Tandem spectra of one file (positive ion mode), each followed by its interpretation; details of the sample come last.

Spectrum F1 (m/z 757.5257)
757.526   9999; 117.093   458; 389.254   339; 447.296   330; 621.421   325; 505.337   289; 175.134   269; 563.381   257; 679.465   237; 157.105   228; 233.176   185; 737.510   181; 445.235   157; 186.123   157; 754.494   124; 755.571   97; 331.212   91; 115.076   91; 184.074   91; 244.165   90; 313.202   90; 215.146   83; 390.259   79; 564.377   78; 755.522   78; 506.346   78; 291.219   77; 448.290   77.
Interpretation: Best ion formula, uncertain: C42H75N2NaO6P+. Another ion of the same compound would help confirm this. Estimated probability 0.82. Observed at 9.4 min.
Peaks:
115.076 C6H11O2+
186.123 C11H17NNa+
244.165 C14H23NNaO+
448.290 C24H44NNaO3P+
757.526 precursor

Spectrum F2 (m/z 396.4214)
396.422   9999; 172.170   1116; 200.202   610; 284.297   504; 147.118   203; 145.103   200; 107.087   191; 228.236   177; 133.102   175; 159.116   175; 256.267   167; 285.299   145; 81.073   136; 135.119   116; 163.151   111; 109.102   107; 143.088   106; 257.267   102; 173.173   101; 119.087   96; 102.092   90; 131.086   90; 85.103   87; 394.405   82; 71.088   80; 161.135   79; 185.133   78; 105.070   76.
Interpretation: [M+H]+ of C26H53NO; a weak lead is N-hexadecyldecanamide, CCCCCCCCCCCCCCCCNC(=O)CCCCCCCCC or something close to it. Observed at 10.3 min.

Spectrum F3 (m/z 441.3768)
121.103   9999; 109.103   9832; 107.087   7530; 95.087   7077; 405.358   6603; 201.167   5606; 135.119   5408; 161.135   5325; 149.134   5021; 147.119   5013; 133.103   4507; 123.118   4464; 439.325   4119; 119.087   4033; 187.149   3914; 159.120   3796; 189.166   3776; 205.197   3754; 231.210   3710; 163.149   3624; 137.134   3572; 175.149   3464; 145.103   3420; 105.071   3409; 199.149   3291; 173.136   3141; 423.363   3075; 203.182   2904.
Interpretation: Ion formula C30H49O2+; adduct and structure open. Some main peaks are unassigned, so the spectrum may be mixed. Observed at 8.3 min.

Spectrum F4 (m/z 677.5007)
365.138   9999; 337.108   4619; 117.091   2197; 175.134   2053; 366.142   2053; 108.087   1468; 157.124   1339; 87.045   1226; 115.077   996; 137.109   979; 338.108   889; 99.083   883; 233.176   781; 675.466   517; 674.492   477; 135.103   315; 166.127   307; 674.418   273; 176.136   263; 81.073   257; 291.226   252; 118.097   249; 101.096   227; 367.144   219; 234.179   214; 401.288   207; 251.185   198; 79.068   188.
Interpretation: Best ion formula, uncertain: C37H70N2NaO7+. This scan alone may not settle the call. Observed at 9.0 min.

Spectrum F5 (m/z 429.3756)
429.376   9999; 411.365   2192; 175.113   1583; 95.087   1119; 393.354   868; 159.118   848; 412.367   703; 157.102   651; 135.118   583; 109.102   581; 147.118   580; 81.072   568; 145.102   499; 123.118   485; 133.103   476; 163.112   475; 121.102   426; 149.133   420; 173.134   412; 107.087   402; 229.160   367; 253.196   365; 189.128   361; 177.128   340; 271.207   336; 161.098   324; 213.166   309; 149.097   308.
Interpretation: [M+H]+ of C29H48O2; a weak lead is CCC(CCC(C)C1CCC2C3C(=O)C=C4CC(O)CCC4(C)C3CCC12C)C(C)C or something close to it. Estimated probability 0.51. Observed at 9.4 min.
Candidates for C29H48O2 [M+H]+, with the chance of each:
CCC(CCC(C)C1CCC2C3C(=O)C=C4CC(O)CCC4(C)C3CCC12C)C(C)C 35%
CCC(CCC(C)C1CCC2C3C(C=O)=C4CC(O)CCC4(C)C3CCC12C)C(C)C 7%
Stigmastane-3,6-dione, CCC(CCC(C)C1CCC2C3CC(=O)C4CC(=O)CCC4(C)C3CCC12C)C(C)C 5%
not listed 53%
Peaks:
107.087 C8H11+
109.102 C8H13+
121.102 C9H13+
123.118 C9H15+
135.118 C10H15+
145.102 C11H13+
149.133 C11H17+
157.102 C12H13+
163.112 C11H15O+
177.128 C12H17O+
189.128 C13H17O+
271.207 C19H27O+
393.354 C29H45+ loss of 2 H2O
411.365 C29H47O+ loss of H2O
429.376 precursor

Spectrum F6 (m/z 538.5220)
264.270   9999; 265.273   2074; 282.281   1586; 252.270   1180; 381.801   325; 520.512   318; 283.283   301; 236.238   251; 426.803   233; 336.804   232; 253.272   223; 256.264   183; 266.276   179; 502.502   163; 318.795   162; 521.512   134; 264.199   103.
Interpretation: Probably Cer 34:1;O2, C34H67NO3, as [M+H]+. Estimated probability 0.77. Observed at 10.8 min.
Peaks:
252.270 C17H34N+
264.270 C18H34N+
282.281 C18H36NO+

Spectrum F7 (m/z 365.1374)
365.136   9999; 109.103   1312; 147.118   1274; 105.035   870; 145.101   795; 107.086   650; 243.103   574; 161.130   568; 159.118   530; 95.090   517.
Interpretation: Best ion formula, uncertain: C20H22NaO5+. This scan alone may not settle the call. Estimated probability 0.60. Observed at 10.5 min.
Peaks:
107.086 C8H11+
109.103 C8H13+
145.101 C11H13+
159.118 C12H15+
243.103 C15H15O3+
365.136 precursor

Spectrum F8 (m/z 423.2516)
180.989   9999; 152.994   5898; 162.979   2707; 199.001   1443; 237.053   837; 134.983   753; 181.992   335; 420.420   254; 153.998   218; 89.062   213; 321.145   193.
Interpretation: [M+H]+ of C20H39O7P; best candidate, uncertain: dibutyl 2-dibutoxyphosphorylbutanedioate, CCCCOC(=O)CC(C(=O)OCCCC)P(=O)(OCCCC)OCCCC. This scan alone may not settle the call. Estimated probability 0.53. Observed at 10.6 min.
Candidates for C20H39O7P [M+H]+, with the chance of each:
dibutyl 2-dibutoxyphosphorylbutanedioate, CCCCOC(=O)CC(C(=O)OCCCC)P(=O)(OCCCC)OCCCC 53%
not listed 47%
Peaks:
134.983 C3H4O4P+
152.994 C3H6O5P+
162.979 C4H4O5P+
180.989 C4H6O6P+
237.053 C8H14O6P+

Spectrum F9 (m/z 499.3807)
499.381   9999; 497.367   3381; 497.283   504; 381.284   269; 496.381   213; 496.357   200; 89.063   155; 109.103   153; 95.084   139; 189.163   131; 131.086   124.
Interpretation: Best ion formula, uncertain: C32H51O4+. This scan alone may not settle the call. Observed at 8.4 min.

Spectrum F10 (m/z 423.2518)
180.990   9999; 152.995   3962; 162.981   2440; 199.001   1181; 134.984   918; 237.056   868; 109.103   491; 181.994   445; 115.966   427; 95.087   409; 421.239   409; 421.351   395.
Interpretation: C20H40O7P+; most likely C20H39O7P as [M+H]+. No structure assigned. This scan alone may not settle the call. Estimated probability 0.73. Observed at 9.9 min.
Candidates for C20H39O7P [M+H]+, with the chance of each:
dibutyl 2-dibutoxyphosphorylbutanedioate, CCCCOC(=O)CC(C(=O)OCCCC)P(=O)(OCCCC)OCCCC 26%
(1,4-dioctoxy-1,4-dioxobutan-2-yl)phosphonic acid, CCCCCCCCOC(=O)CC(C(=O)OCCCCCCCC)P(=O)(O)O 10%
not listed 64%
Peaks:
134.984 C3H4O4P+
152.995 C3H6O5P+
180.990 C4H6O6P+

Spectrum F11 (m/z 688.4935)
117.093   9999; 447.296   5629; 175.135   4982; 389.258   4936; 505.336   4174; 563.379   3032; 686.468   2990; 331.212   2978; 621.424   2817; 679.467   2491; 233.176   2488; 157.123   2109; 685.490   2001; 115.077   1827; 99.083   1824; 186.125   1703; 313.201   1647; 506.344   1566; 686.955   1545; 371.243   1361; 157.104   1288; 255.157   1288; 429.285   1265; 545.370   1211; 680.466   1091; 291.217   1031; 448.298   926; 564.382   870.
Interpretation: Best ion formula, uncertain: C37H70NO10+. Another ion of the same compound would help confirm this. Estimated probability 0.73. Observed at 9.0 min.
Peaks:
157.123 C9H17O2+
186.125 C13H16N+
233.176 C12H25O4+
255.157 C14H23O4+
291.217 C15H31O5+
313.201 C17H29O5+
331.212 C17H31O6+
371.243 C20H35O6+
429.285 C23H41O7+
447.296 C23H43O8+
505.336 C26H49O9+
545.370 C29H53O9+
563.379 C29H55O10+

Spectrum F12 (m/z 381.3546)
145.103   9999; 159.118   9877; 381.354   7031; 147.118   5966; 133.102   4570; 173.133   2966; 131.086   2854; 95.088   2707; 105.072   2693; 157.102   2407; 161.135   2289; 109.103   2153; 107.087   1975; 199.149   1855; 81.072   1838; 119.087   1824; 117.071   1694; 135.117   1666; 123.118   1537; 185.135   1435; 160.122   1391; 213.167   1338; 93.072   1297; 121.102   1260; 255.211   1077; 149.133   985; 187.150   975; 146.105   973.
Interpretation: C28H45+; most likely C28H48O2 as [M+H-2H2O]+. No structure assigned. Observed at 9.0 min.

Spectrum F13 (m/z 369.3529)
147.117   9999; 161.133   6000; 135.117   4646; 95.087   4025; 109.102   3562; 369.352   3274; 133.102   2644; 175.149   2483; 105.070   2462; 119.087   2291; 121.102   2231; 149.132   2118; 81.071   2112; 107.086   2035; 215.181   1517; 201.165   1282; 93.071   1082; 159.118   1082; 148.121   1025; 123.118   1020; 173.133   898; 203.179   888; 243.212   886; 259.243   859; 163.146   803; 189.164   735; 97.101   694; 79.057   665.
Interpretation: [M+H-2H2O]+ of C27H48O2; a weak lead is 5-beta-cholestan-3-beta,6-beta-diol, CC(C)CCCC(C)C1CCC2C3CC(O)C4CC(O)CCC4(C)C3CCC12C or something close to it. Estimated probability 0.63. Observed at 10.5 min.
Candidates, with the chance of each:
Cholestan-3-One, CC(C)CCCC(C)C1CCC2C3CCC4CC(=O)CCC4(C)C3CCC12C as [M+H-H2O]+ 14%
5-beta-cholestan-3-beta,6-beta-diol, CC(C)CCCC(C)C1CCC2C3CC(O)C4CC(O)CCC4(C)C3CCC12C as [M+H-2H2O]+ 5%
CC(C)CCCC(C)C1CCC2C3CCC4CC(O)CC(O)C4(C)C3CCC12C as [M+H-2H2O]+ 5%
5alpha-Hydroxycholesterol, CC(C)CCCC(C)C1CCC2C3CCC4(O)CC(O)CCC4(C)C3CCC12C as [M+H-2H2O]+ 3%
5beta-cholestane-3alpha,7alpha-diol, CC(C)CCCC(C)C1CCC2C3C(O)CC4CC(O)CCC4(C)C3CCC12C as [M+H-2H2O]+ 3%
not listed 70%
Peaks:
81.071 C6H9+
93.071 C7H9+
97.101 C7H13+
105.070 C8H9+
107.086 C8H11+
109.102 C8H13+
119.087 C9H11+
121.102 C9H13+
123.118 C9H15+
133.102 C10H13+
135.117 C10H15+
147.117 C11H15+
149.132 C11H17+
159.118 C12H15+
161.133 C12H17+
163.146 C12H19+
173.133 C13H17+
175.149 C13H19+
189.164 C14H21+
201.165 C15H21+
203.179 C15H23+
215.181 C16H23+
243.212 C18H27+
259.243 C19H31+
369.352 precursor

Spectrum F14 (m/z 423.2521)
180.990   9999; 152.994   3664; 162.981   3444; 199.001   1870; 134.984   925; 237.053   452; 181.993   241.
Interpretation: C20H40O7P+; most likely C20H39O7P as [M+H]+. No structure assigned. This scan alone may not settle the call. Estimated probability 0.86. Observed at 10.1 min.
Candidates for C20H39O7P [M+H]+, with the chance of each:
dibutyl 2-dibutoxyphosphorylbutanedioate, CCCCOC(=O)CC(C(=O)OCCCC)P(=O)(OCCCC)OCCCC 30%
(1,4-dioctoxy-1,4-dioxobutan-2-yl)phosphonic acid, CCCCCCCCOC(=O)CC(C(=O)OCCCCCCCC)P(=O)(O)O 11%
not listed 59%
Peaks:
134.984 C3H4O4P+
152.994 C3H6O5P+
180.990 C4H6O6P+
237.053 C8H14O6P+

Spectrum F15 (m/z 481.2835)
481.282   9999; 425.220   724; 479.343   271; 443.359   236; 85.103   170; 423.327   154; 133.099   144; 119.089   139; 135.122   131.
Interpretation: Best ion formula, uncertain: C32H37N2O2+. This scan alone may not settle the call. Observed at 8.2 min.

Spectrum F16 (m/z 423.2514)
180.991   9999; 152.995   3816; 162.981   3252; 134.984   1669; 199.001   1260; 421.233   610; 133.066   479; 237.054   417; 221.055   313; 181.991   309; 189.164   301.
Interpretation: C20H40O7P+; most likely C20H39O7P as [M+H]+. No structure assigned. This scan alone may not settle the call. Estimated probability 0.85. Observed at 10.1 min.
Candidates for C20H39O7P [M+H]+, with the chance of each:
dibutyl 2-dibutoxyphosphorylbutanedioate, CCCCOC(=O)CC(C(=O)OCCCC)P(=O)(OCCCC)OCCCC 30%
(1,4-dioctoxy-1,4-dioxobutan-2-yl)phosphonic acid, CCCCCCCCOC(=O)CC(C(=O)OCCCCCCCC)P(=O)(O)O 11%
not listed 59%
Peaks:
134.984 C3H4O4P+
152.995 C3H6O5P+
180.991 C4H6O6P+

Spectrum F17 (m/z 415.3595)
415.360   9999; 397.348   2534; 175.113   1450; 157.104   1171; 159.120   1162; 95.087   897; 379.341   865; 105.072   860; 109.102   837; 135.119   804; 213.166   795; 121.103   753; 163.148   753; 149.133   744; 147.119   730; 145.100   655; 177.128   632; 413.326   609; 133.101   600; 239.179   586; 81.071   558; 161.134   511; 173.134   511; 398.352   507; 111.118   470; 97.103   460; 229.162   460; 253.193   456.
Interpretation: C28H47O2+; most likely C28H46O2 as [M+H]+. No structure assigned. Observed at 9.2 min.

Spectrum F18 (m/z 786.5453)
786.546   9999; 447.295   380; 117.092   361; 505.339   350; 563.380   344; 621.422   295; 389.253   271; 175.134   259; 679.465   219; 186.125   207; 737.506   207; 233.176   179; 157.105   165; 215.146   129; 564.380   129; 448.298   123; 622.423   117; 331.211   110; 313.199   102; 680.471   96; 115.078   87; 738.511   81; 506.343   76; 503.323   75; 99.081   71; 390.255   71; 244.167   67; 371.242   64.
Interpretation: Tentatively the lipid PC O-36:6 (C44H78NO7P, [M+Na]+). Another ion of the same compound would help confirm this. Estimated probability 0.64. Observed at 9.7 min.
Peaks:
99.081 C6H11O+
117.092 C6H13O2+
175.134 C9H19O3+
786.546 precursor

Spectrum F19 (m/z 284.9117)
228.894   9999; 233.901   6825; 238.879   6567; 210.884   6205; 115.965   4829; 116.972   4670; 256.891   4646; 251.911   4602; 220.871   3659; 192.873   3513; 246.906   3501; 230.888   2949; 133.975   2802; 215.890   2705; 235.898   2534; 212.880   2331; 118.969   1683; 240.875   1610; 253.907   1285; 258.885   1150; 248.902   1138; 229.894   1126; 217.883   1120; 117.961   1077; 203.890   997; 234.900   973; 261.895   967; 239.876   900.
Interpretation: Reads as inorganic or metal-containing ion. Estimated probability 0.80. Observed at 11.0 min.

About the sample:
Organism or sample type: Homo sapiens
Instrument: maXis
Preparation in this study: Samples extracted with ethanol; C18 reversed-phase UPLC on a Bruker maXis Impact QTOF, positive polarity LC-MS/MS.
Method: C18 RP-UPLC maXis Impact positive mode
Clinical group: healthy late preterm infant
Material: feces
